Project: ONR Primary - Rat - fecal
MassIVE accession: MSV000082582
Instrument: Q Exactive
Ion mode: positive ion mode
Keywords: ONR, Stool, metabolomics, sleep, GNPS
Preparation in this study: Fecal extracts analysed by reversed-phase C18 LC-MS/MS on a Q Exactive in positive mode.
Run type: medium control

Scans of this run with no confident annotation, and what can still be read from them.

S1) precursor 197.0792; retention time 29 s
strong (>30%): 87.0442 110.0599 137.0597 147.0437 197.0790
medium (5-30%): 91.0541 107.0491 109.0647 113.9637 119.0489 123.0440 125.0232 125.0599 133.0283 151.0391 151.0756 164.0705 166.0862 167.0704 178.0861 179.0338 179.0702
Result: Small ions: 167.0704 C9H11O3+, 151.0756 C9H11O2+, 137.0597 C8H9O2+, 125.0599 C7H9O2+, 125.0232 C6H5O3+, 123.0440 C7H7O2+, 109.0647 C7H9O+, 107.0491 C7H7O+, 91.0541 C7H7+, 87.0442 C4H7O2+. No confident formula. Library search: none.

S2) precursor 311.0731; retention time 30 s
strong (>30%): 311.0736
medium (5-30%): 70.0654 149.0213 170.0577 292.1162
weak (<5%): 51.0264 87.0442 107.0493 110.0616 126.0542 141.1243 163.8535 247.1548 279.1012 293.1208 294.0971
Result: Precursor loses C6H10O5 to 149.0213. Small ions: 107.0493 C7H7O+, 87.0442 C4H7O2+, 70.0654 C4H8N+. No confident formula. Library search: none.

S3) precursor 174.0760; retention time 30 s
strong (>30%): 128.1069 132.0654 [C5H10NO3+ loss of C2H2O]
medium (5-30%): 56.9652 69.0337 [C4H5O+] 71.0494 [C4H7O+] 72.0446 [C3H6NO+] 81.0335 [C5H5O+ loss of C2H7NO3] 84.0446 [C4H6NO+ loss of C3H6O3] 85.0285 [C4H5O2+ loss of C3H7NO2] 86.0601 [C4H8NO+ loss of C3H4O3] 87.0441 [C4H7O2+ loss of C3H5NO2] 96.0444 [C5H6NO+ loss of C2H6O3] 97.0285 [C5H5O2+ loss of C2H7NO2] 109.0282 [C6H5O2+ loss of CH7NO2] 113.0234 [C5H5O3+ loss of C2H7NO] 113.0597 [C6H9O2+ loss of CH3NO2] 114.0552 [C5H8NO2+ loss of C2H4O2] 114.0914 115.0391 [C5H7O3+ loss of C2H5NO] 141.0546 155.0342 174.0760 [C7H12NO4+ (precursor)]
Result: Tentative composition C7H12NO4+.

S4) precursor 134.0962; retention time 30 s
strong (>30%): 134.0963 [C9H12N+ (precursor)]
medium (5-30%): 79.0544 [C6H7+ loss of C3H5N] 107.0491
weak (<5%): 53.0390 [C4H5+ loss of C5H7N] 74.9378 75.9357 91.0541 [C7H7+ loss of C2H5N] 92.9480 93.0697 [C7H9+ loss of C2H3N] 95.0490 105.0699 [C8H9+ loss of CH3N] 106.0651 [C7H8N+ loss of C2H4] 107.0856 [C8H11+ loss of HCN] 115.9639 117.0699 [C9H9+ loss of NH3] 119.0729 [C8H9N+•] 132.0808
Result: The ion is C9H12N+.
Structure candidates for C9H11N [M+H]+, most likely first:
Tetrahydroisoquinoline, c1ccc2c(c1)CCNC2 (0.30)
not listed (0.70)

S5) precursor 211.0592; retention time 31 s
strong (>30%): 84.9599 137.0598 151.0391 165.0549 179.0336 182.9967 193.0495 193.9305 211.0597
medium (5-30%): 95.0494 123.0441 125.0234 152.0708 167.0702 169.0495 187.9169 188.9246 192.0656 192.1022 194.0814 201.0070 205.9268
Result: The ion is C10H11O5+.

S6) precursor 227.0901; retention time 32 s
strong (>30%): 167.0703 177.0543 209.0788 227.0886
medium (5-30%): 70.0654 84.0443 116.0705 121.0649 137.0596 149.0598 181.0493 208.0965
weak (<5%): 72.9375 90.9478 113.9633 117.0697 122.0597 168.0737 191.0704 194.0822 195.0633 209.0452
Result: Precursor loses H2O to 209.0788, C2H4O2 to 167.0703. Small ions: 167.0703 C9H11O3+, 121.0649 C8H9O+, 116.0705 C5H10NO2+, 84.0443 C4H6NO+, 70.0654 C4H8N+. No confident formula. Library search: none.

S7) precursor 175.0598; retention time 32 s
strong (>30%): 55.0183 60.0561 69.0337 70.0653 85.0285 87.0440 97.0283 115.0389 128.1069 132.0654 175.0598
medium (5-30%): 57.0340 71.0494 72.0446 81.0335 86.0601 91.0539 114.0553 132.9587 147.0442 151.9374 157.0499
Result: Precursor loses H2O to 157.0499, C2H4O2 to 115.0389. Small ions: 115.0389 C5H7O3+, 114.0553 C5H8NO2+, 97.0283 C5H5O2+, 87.0440 C4H7O2+, 85.0285 C4H5O2+, 81.0335 C5H5O+, 72.0446 C3H6NO+, 71.0494 C4H7O+, 70.0653 C4H8N+, 69.0337 C4H5O+, 57.0340 C3H5O+, 55.0183 C3H3O+. No confident formula. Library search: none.

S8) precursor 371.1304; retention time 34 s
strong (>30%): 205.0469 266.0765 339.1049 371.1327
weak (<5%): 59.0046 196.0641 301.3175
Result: Precursor loses CH4O to 339.1049. Tentative formulas, best first: C15H24NaO9+ 0.52. The first would be C15H24O9 as [M+Na]+. If C15H24NaO9+: fragments: 339.1049 C14H20NaO8+, 205.0469 C9H10NaO4+. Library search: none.
